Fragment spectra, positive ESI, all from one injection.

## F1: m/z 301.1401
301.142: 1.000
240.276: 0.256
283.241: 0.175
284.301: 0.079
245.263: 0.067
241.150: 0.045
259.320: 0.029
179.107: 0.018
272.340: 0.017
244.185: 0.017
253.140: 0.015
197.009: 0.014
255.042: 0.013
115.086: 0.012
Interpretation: Composition C16H22NaO4+; not identified further. This ion alone may not settle the call. RT = 1370 s

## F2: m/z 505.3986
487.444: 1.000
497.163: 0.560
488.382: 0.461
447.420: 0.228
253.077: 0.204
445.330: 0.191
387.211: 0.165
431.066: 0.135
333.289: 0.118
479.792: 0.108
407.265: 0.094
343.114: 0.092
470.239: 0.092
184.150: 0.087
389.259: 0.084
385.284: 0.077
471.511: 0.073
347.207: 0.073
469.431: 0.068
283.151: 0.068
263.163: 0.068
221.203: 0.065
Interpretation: Ion formula probably C30H53N2O4+. A better scan would help confirm this. Much of the strong signal is not assigned to this ion. RT = 1370 s

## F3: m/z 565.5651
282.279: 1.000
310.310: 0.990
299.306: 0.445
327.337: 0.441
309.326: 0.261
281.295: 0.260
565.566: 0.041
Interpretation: Likely N-[2-(hexadecanoylamino)ethyl]octadecanamide, CCCCCCCCCCCCCCCCCC(=O)NCCNC(=O)CCCCCCCCCCCCCCC or a close isomer (C36H72N2O2, [M+H]+). Likely class: Fatty Acyls. (p = 0.73). RT = 1373 s.
Assigned peaks: 565.566: C36H73N2O2+ precursor; 327.337: C20H43N2O+; 310.310: C20H40NO+; 309.326: C20H41N2+; 299.306: C18H39N2O+; 282.279: C18H36NO+; 281.295: C18H37N2+
Possible structures for C36H72N2O2 [M+H]+ (probability): N-[2-(hexadecanoylamino)ethyl]octadecanamide, CCCCCCCCCCCCCCCCCC(=O)NCCNC(=O)CCCCCCCCCCCCCCC 0.73; something else 0.27

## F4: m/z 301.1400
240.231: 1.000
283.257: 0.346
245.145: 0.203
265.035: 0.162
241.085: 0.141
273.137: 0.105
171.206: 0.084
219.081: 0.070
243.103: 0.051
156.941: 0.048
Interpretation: Ion formula probably C16H22NaO4+. This ion alone may not settle the call. RT = 1379 s

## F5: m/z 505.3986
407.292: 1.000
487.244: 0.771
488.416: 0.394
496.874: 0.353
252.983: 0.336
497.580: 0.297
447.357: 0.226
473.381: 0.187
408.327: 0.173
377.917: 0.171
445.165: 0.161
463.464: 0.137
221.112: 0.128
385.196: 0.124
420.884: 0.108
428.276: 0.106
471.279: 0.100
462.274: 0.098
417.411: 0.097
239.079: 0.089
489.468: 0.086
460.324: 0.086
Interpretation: Ion formula probably C30H53N2O4+. A better scan would help confirm this. RT = 1380 s

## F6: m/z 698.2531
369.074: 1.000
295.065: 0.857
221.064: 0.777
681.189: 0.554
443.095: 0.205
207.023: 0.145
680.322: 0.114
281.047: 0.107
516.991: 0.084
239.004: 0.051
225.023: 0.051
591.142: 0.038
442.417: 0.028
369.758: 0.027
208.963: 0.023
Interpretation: Likely siloxane background ion. A better scan would help confirm this. (p = 0.93). RT = 1386 s

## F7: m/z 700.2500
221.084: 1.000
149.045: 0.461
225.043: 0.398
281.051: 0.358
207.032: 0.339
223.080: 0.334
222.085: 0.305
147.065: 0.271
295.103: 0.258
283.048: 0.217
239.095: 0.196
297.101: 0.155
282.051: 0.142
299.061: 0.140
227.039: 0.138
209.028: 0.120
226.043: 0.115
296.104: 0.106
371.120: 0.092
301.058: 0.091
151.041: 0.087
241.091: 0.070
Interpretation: By mass alone: 149.045 C5H9O5+, 147.065 C6H11O4+. No formula scored well. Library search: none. RT = 1388 s

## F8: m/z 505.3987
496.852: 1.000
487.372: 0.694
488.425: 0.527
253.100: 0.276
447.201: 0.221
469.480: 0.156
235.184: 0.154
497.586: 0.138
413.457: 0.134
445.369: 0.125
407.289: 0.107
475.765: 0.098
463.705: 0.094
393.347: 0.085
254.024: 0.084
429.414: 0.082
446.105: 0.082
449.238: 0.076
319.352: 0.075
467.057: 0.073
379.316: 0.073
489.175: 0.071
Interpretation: Ion formula probably C30H53N2O4+. A better scan would help confirm this. RT = 1391 s

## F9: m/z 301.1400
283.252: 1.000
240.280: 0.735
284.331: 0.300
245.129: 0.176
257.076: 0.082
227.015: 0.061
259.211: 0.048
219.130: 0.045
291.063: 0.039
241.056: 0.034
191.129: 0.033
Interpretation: Composition C16H22NaO4+; not identified further. This ion alone may not settle the call. RT = 1407 s

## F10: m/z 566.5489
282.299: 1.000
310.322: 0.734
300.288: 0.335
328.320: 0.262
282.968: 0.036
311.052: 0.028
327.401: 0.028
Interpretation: Ion formula probably C36H72NO3+. A better scan would help confirm this. RT = 1410 s

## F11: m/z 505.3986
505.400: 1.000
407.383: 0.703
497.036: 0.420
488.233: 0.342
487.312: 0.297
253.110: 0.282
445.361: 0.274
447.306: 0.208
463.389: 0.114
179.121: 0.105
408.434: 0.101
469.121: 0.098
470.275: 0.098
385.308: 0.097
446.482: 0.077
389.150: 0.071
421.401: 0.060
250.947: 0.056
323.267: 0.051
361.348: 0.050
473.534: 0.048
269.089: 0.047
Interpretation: Ion formula probably C30H53N2O4+. A better scan would help confirm this. RT = 1413 s

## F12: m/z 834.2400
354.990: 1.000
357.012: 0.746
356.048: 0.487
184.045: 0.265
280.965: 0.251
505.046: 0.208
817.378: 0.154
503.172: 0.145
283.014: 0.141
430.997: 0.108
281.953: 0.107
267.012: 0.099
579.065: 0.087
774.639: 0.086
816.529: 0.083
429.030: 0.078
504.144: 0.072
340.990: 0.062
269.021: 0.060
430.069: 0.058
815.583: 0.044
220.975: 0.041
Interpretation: Likely siloxane background ion. A better scan would help confirm this. (p = 0.93). RT = 1414 s

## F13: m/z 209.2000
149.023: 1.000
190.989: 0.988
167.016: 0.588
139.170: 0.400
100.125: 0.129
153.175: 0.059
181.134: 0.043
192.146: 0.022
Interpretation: Ion formula probably C13H25N2+. A better scan would help confirm this. Much of the strong signal is not assigned to this ion. RT = 1414 s

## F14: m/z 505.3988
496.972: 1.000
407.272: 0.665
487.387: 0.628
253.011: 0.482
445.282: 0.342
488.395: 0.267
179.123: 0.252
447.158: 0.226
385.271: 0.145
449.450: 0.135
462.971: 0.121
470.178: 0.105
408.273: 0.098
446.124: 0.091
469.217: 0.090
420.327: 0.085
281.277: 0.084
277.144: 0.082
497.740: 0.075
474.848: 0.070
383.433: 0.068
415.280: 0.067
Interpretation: Ion formula probably C30H53N2O4+. A better scan would help confirm this. RT = 1423 s

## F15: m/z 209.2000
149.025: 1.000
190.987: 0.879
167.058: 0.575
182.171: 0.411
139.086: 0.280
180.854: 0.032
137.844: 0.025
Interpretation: Ion formula probably C13H25N2+. A better scan would help confirm this. Much of the strong signal is not assigned to this ion. RT = 1423 s

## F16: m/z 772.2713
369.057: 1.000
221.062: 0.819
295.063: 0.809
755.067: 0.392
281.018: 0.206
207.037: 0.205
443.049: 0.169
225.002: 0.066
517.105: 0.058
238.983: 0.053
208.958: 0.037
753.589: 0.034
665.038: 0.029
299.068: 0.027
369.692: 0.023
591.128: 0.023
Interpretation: Likely siloxane background ion. A better scan would help confirm this. (p = 0.93). RT = 1429 s

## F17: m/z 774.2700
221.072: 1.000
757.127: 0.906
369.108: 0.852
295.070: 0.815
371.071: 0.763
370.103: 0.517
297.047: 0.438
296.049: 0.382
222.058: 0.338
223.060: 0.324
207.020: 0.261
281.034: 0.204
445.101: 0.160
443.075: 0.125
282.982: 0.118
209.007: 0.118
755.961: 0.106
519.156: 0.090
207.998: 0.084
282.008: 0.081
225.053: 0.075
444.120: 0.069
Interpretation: Likely siloxane background ion. A better scan would help confirm this. (p = 0.93). RT = 1430 s

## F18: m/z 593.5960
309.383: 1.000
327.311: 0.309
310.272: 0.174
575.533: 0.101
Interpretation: Ion formula probably C38H77N2O2+. A better scan would help confirm this. Much of the strong signal is not assigned to this ion. RT = 1432 s

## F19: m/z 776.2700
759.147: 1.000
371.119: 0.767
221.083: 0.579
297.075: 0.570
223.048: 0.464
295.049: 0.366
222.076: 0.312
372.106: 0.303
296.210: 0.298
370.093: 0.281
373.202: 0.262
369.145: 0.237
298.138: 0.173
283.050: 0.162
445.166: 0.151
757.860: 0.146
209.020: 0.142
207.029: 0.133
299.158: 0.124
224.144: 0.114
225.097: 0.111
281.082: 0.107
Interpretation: Likely siloxane background ion. A better scan would help confirm this. (p = 0.93). RT = 1432 s

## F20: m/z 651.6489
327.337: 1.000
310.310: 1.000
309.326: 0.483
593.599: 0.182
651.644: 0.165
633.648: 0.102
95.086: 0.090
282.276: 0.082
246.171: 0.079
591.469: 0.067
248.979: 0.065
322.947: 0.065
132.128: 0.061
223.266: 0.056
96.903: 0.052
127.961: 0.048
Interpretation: Ranked ion formulas (unconfirmed): C40H83N4O2+ 0.31. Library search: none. RT = 1432 s

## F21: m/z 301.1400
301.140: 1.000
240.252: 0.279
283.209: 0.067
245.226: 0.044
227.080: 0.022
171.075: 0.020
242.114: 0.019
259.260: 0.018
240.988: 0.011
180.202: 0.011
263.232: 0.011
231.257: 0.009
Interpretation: Ion formula probably C16H22NaO4+. A better scan would help confirm this. RT = 1434 s

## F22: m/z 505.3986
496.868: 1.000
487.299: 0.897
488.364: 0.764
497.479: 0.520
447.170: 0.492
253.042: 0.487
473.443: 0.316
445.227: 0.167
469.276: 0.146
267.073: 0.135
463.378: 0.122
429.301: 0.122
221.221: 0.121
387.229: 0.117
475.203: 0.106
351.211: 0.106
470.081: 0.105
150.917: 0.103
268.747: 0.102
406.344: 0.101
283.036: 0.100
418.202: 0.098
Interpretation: Ion formula probably C30H53N2O4+. A better scan would help confirm this. RT = 1435 s

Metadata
MS platform: LTQ Velos ETD
Run details: run type: pooled QC; method: lipidomics LC-MS/MS positive mode
Study: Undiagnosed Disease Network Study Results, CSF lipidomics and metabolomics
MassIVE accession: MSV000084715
